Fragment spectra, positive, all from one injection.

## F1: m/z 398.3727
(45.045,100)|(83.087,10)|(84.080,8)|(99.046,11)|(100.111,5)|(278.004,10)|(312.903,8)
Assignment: Fragments with one fitting formula: 84.080 C5H10N+. Candidate ion formulas, none certain: C23H48N3O2+ 0.20. RT 2273 s.

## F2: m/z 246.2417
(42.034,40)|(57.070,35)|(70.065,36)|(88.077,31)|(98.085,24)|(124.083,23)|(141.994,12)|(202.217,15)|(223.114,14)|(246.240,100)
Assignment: Ion C14H32NO2+, likely [M+H]+ of C14H31NO2; structure open. RT 2298 s.

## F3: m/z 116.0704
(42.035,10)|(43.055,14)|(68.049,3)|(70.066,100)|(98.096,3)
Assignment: [M+H]+ of C5H9NO2, probably Proline, O=C(O)C1CCCN1. RT 2307 s.
Chance of each structure for C5H9NO2 [M+H]+: Proline, O=C(O)C1CCCN1, p=80%; other, p=20%
Annotated peaks: 70.066: C4H8N+ pyrrolinium (proline/pyrrolidine immonium); 42.035: C2H4N+ (C3H6O2 lost)

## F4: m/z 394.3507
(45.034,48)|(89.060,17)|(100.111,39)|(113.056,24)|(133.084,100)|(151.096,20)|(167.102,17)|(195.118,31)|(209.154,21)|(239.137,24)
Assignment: Ion formula probably C21H48NO5+. This spectrum alone may not be enough to confirm it. RT 2401 s.

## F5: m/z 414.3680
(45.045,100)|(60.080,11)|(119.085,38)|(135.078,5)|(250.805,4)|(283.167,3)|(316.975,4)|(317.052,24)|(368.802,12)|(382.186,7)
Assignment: Fragments with one fitting formula: 60.080 C3H10N+. Candidate ion formulas, none certain: C23H48N3O3+ 0.29. RT 2514 s.

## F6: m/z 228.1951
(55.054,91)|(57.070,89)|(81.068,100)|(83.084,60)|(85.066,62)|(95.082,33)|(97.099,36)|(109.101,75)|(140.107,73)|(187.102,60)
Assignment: Ion formula C13H26NO2+; adduct and structure open. RT 2520 s.
Annotated peaks: 140.107: C8H14NO+ (C5H12O lost); 109.101: C8H13+ (C5H13NO2 lost); 85.066: C5H9O+ (C8H17NO lost); 57.070: C4H9+ (C9H17NO2 lost); 55.054: C4H7+ (C9H19NO2 lost)

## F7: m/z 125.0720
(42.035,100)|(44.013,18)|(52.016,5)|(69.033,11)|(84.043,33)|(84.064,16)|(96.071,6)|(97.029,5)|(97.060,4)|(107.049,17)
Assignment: Fragments with one fitting formula: 42.035 C2H4N+. RT 2582 s.

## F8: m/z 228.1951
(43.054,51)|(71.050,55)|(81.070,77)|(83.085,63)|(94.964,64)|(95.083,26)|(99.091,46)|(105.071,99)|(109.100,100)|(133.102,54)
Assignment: Ion formula probably C13H26NO2+. RT 2586 s.
Annotated peaks: 133.102: C10H13+ (C3H13NO2 lost); 109.100: C8H13+ (C5H13NO2 lost); 83.085: C6H11+ (C7H15NO2 lost); 81.070: C6H9+ (C7H17NO2 lost); 43.054: C3H7+ (C10H19NO2 lost)

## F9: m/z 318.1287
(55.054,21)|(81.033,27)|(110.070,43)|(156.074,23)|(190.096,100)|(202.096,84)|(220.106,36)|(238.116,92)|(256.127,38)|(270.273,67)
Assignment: Ion C12H20N3O7+, likely [M+H]+ of C12H19N3O7; structure open. This scan alone may not settle the call. RT 2618 s.
Chance of each structure for C12H19N3O7 [M+H]+: <small>D</small>-Fructose-<small>L</small>-histidine, O=C(O)C(Cc1cnc[nH]1)NCC(=O)C(O)C(O)C(O)CO, p=13%; N-(1-Deoxy-1-fructosyl)histidine, O=C(O)C(Cc1c[nH]cn1)NCC1(O)OC(CO)C(O)C1O, p=7%; other, p=80%
Annotated peaks: 256.127: C11H18N3O4+ (CH2O3 lost); 220.106: C11H14N3O2+ (CH6O5 lost); 202.096: C11H12N3O+ (CH8O6 lost); 190.096: C10H12N3O+ (C2H8O6 lost); 110.070: C5H8N3+; 81.033: C5H5O+; 55.054: C4H7+

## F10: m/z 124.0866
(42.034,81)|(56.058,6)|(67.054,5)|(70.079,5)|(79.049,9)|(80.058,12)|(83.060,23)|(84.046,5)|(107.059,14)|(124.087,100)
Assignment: Ion C6H10N3+, likely [M+H]+ of C6H9N3; structure open. This scan alone may not settle the call. RT 2655 s.
Chance of each structure for C6H9N3 [M+H]+: 2,4,6-trimethyl-1,3,5-triazine, Cc1nc(C)nc(C)n1, p=28%; other, p=72%
Annotated peaks: 124.087: precursor; 83.060: C4H7N2+ (C2H3N lost); 67.054: C5H7+ (CH3N3 lost); 42.034: C2H4N+ (C4H6N2 lost)

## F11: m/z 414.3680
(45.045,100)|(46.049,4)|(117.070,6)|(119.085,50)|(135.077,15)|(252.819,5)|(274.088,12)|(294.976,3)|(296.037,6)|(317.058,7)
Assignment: Fragments with one fitting formula: 119.085 C9H11+, 117.070 C9H9+. Candidate ion formulas, none certain: C23H48N3O3+ 0.12. RT 2692 s.

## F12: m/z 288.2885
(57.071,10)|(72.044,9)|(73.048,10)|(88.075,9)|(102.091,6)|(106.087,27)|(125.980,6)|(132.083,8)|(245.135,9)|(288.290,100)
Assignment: Ion formula C17H38NO2+; adduct and structure open. RT 2724 s.
Chance of each structure for C17H34O2 [M+NH4]+: Methyl hexadecanoate, CCCCCCCCCCCCCCCC(=O)OC, p=30%; FA 17:0, CCCCCCCCCCCCCCCCC(=O)O, p=13%; other, p=57%
Annotated peaks: 288.290: precursor; 106.087: C4H12NO2+ (C13H26 lost); 102.091: C5H12NO+ (C12H26O lost); 88.075: C4H10NO+; 72.044: C3H6NO+; 57.071: C4H9+

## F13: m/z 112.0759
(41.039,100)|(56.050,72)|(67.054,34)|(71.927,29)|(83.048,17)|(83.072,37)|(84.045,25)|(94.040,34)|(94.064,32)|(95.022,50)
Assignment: Ion C6H10NO+, likely [M+H]+ of C6H9NO; structure open. RT 2810 s.
Annotated peaks: 94.064: C6H8N+ (H2O lost); 94.040: C6H6O+•; 84.045: C4H6NO+ (C2H4 lost); 67.054: C5H7+ (CH3NO lost); 56.050: C3H6N+ (C3H4O lost); 41.039: C3H5+ (C3H5NO lost)

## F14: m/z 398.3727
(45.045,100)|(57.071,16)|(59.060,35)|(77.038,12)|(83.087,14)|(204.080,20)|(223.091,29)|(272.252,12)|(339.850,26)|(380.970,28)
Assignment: Fragments with one fitting formula: 59.060 C2H7N2+. Candidate ion formulas, none certain: C23H48N3O2+ 0.09. RT 2825 s.

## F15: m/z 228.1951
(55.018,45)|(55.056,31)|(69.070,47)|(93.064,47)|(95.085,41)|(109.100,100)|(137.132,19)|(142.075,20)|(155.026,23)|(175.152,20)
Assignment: Ion formula C13H26NO2+; adduct and structure open. Some main peaks are unassigned, so the spectrum may be mixed. RT 2829 s.

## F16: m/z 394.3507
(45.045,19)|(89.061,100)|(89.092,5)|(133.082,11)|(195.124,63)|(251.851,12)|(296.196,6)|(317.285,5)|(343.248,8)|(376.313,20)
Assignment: Ion formula probably C21H48NO5+. This spectrum alone may not be enough to confirm it. RT 2839 s.

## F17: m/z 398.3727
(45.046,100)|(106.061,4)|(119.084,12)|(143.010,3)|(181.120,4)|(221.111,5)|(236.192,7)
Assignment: Candidate ion formulas, none certain: C23H48N3O2+ 0.19. RT 2881 s.

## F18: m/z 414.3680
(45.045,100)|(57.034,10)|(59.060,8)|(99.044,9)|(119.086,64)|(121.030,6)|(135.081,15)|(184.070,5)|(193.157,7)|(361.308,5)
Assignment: Candidate ion formulas, none certain: C23H48N3O3+ 0.66. Top candidate: [M+H]+ of C23H47N3O3. Assuming C23H48N3O3+: fragments: 193.157 C13H21O+, 135.081 C9H11O+, 119.086 C9H11+, 99.044 C5H7O2+, 59.060 C2H7N2+, 57.034 C3H5O+. RT 2903 s.

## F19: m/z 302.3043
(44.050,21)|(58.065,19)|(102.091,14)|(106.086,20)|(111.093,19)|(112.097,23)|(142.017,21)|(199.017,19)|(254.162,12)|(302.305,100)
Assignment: Ion formula probably C18H40NO2+. RT 2905 s.

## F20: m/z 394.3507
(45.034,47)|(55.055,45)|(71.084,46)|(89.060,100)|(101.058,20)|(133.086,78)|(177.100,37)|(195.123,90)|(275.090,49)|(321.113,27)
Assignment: Ion C21H48NO5+, likely [M+NH4]+ of C21H44O5; structure open. This scan alone may not settle the call. RT 2976 s.
Chance of each structure for C21H44O5 [M+NH4]+: 2-[2-[2-(2-tridecoxyethoxy)ethoxy]ethoxy]ethanol, CCCCCCCCCCCCCOCCOCCOCCOCCO, p=14%; CCCCCCCCCCCC(C)OCCOCCOCCOCCO (in silico), p=3%; other, p=83%
Annotated peaks: 195.123: C8H19O5+ (C13H29N lost); 45.034: C2H5O+

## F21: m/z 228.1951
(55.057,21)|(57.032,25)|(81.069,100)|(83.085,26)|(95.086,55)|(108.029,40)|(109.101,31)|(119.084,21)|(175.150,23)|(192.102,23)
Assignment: Ion C13H26NO2+, likely [M+H]+ of C13H25NO2; structure open. RT 3116 s.
Annotated peaks: 109.101: C8H13+ (C5H13NO2 lost); 95.086: C7H11+ (C6H15NO2 lost); 83.085: C6H11+ (C7H15NO2 lost); 81.069: C6H9+ (C7H17NO2 lost); 57.032: C3H5O+ (C10H21NO lost)

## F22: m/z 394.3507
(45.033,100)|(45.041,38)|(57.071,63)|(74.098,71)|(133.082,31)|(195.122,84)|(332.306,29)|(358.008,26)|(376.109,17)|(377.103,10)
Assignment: Ion C21H48NO5+, likely [M+NH4]+ of C21H44O5; structure open. RT 3198 s.
Chance of each structure for C21H44O5 [M+NH4]+: 2-[2-[2-(2-tridecoxyethoxy)ethoxy]ethoxy]ethanol, CCCCCCCCCCCCCOCCOCCOCCOCCO, p=44%; 2-[2-[2-[2-(11-methyldodecoxy)ethoxy]ethoxy]ethoxy]ethanol, CC(C)CCCCCCCCCCOCCOCCOCCOCCO, p=4%; other, p=52%
Annotated peaks: 195.122: C8H19O5+ (C13H29N lost); 57.071: C4H9+; 45.033: C2H5O+

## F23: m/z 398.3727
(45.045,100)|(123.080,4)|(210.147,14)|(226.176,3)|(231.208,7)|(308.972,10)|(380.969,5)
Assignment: Candidate ion formulas, none certain: C23H48N3O2+ 0.16. RT 3259 s.

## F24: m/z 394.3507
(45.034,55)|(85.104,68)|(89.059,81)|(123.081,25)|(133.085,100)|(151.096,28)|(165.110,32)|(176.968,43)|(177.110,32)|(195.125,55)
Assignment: Tentatively 2-[2-[2-(2-tridecoxyethoxy)ethoxy]ethoxy]ethanol, CCCCCCCCCCCCCOCCOCCOCCOCCO or a related isomer (C21H44O5, [M+NH4]+). RT 3262 s.
Chance of each structure for C21H44O5 [M+NH4]+: 2-[2-[2-(2-tridecoxyethoxy)ethoxy]ethoxy]ethanol, CCCCCCCCCCCCCOCCOCCOCCOCCO, p=56%; other, p=44%
Annotated peaks: 151.096: C6H15O4+; 123.081: C8H11O+; 45.034: C2H5O+

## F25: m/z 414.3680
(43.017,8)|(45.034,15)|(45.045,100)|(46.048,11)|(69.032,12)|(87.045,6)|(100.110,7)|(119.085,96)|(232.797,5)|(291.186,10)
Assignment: Candidate ion formulas, none certain: C23H48N3O3+ 0.58. Top candidate: [M+H]+ of C23H47N3O3. Assuming C23H48N3O3+: fragment formulas: 119.085 C9H11+, 45.034 C2H5O+, 43.017 C2H3O+. RT 3294 s.

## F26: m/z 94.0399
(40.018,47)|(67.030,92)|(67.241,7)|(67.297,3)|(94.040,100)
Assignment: Ion C4H4N3+, likely [M+H]+ of C4H3N3; structure open. RT 3300 s.
Chance of each structure for C4H3N3 [M+H]+: 2-(cyanomethylideneamino)acetonitrile, N#CC=NCC#N, p=4%; 1H-imidazole-5-carbonitrile, N#Cc1cnc[nH]1, p=4%; 2-(aminomethylidene)propanedinitrile, N#CC(C#N)=CN, p=3%; other, p=89%
Annotated peaks: 94.040: precursor; 67.030: C3H3N2+ (HCN lost); 40.018: C2H2N+ (C2H2N2 lost)

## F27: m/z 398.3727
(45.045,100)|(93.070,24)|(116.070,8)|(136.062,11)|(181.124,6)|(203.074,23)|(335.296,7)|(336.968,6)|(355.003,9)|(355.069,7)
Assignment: Fragments with one fitting formula: 116.070 C5H10NO2+, 93.070 C7H9+. Candidate ion formulas, none certain: C23H48N3O2+ 0.26. RT 3317 s.

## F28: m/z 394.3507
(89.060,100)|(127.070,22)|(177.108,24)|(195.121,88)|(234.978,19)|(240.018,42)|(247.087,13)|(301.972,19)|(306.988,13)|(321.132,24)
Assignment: Ion formula probably C21H48NO5+. This spectrum alone may not be enough to confirm it. RT 3319 s.
Annotated peaks: 195.121: C8H19O5+ (C13H29N lost)

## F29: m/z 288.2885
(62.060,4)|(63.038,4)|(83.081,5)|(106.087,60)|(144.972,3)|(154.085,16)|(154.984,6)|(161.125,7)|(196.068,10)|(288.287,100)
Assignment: Ion formula C17H38NO2+; adduct and structure open. RT 3336 s.
Chance of each structure for C17H34O2 [M+NH4]+: FA 17:0, CCCCCCCCCCCCCCCCC(=O)O, p=29%; Methyl hexadecanoate, CCCCCCCCCCCCCCCC(=O)OC, p=17%; other, p=54%
Annotated peaks: 288.287: precursor; 106.087: C4H12NO2+ (C13H26 lost); 62.060: C2H8NO+

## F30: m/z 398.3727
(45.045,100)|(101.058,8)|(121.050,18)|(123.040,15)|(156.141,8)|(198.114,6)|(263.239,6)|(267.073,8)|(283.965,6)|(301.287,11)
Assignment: Candidate ion formulas, none certain: C23H48N3O2+ 0.16. RT 3373 s.

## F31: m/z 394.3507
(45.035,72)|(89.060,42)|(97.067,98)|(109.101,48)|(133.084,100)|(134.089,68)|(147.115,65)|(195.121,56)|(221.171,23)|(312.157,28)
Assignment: Ion formula probably C21H48NO5+. This spectrum alone may not be enough to confirm it. Some main peaks are unassigned, so the spectrum may be mixed. RT 3395 s.

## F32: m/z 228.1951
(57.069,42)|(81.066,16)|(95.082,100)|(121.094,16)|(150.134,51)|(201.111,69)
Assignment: Ion formula C13H26NO2+; adduct and structure open. Some main peaks are unassigned, so the spectrum may be mixed. RT 3400 s.

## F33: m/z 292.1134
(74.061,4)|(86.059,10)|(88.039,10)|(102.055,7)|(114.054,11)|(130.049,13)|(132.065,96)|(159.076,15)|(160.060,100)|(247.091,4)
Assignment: [M+H]+ of C10H17N3O7; best candidate, uncertain: NC(=O)CN(CCN(CC(=O)O)CC(=O)O)CC(=O)O. Likely class: Carboxylic acids and derivatives. RT 3463 s.
Chance of each structure for C10H17N3O7 [M+H]+: NC(=O)CN(CCN(CC(=O)O)CC(=O)O)CC(=O)O, p=69%; other, p=31%
Annotated peaks: 160.060: C6H10NO4+ (C4H8N2O3 lost); 159.076: C6H11N2O3+ (C4H7NO4 lost); 132.065: C5H10NO3+ (C5H8N2O4 lost); 130.049: C5H8NO3+ (C5H10N2O4 lost); 114.054: C5H8NO2+ (C5H10N2O5 lost); 102.055: C4H8NO2+ (C6H10N2O5 lost); 88.039: C3H6NO2+; 86.059: C4H8NO+

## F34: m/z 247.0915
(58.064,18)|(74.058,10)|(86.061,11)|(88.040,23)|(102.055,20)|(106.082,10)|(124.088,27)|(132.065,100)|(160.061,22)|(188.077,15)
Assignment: Ion C9H15N2O6+, likely [M+H]+ of C9H14N2O6; structure open. RT 3469 s.
Chance of each structure: O=C(O)CN(CO)CCN(CC(=O)O)CC(=O)O as [M+H-H2O]+, p=17%; O=C(O)CN(CCN1COC(=O)C1)CC(=O)O as [M+H]+ (in silico), p=11%; C=[N+](CCN(CC(=O)O)CC(=O)O)CC(=O)O as [M]+, p=4%; other, p=68%
Annotated peaks: 160.061: C6H10NO4+ (C3H5NO2 lost); 132.065: C5H10NO3+ (C4H5NO3 lost); 102.055: C4H8NO2+ (C5H7NO4 lost); 88.040: C3H6NO2+ (C6H9NO4 lost); 58.064: C3H8N+ (C6H7NO6 lost)

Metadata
Organism or sample type: Homo sapiens
MS platform: 6545 Q-TOF LC/MS
Dose: 5 uL injection
Study: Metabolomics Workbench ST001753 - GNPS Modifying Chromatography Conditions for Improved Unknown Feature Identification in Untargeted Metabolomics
